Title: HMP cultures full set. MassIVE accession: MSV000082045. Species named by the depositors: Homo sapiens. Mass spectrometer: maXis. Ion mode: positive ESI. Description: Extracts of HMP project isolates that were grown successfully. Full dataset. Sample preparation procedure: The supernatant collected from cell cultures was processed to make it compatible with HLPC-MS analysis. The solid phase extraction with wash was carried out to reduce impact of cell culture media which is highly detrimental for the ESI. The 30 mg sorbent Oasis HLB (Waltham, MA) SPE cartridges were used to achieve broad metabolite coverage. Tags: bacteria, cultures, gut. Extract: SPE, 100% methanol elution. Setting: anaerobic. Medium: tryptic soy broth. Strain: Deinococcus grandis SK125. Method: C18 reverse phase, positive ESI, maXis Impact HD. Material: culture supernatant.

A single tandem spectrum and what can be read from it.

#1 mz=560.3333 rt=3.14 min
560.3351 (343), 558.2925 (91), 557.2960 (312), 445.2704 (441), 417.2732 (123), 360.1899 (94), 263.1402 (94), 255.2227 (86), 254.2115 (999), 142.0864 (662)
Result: Best ion formula, uncertain: C30H46N3O7+. Likely class: Benzene and substituted derivatives. Estimated probability 0.72.
Candidates for C30H45N3O7 [M+H]+, with the chance of each: COC1CCCN(C(=O)N(CC(C)C)CC(O)C(Cc2ccccc2)NC(=O)OC2C3COC4OCC2C4C3)C1, p=0.06; C=C1CC2COOCC1C2OC(=O)NC(Cc1ccccc1)C(O)CN(CC(C)C)C(=O)N1CCCC(OC)C1, p=0.05; COC1CCN(C(=O)N(CC(C)C)CC(O)C(Cc2ccccc2)NC(=O)OC2C3COC4OCC2C4C3)CC1, p=0.03; other, p=0.86
Peak formulas, by exact mass: m/z 142.0864 C7H12NO2+; m/z 254.2115 C15H28NO2+; m/z 360.1899 C19H26N3O4+; m/z 417.2732 C24H37N2O4+; m/z 445.2704 C25H37N2O5+; m/z 560.3351 precursor
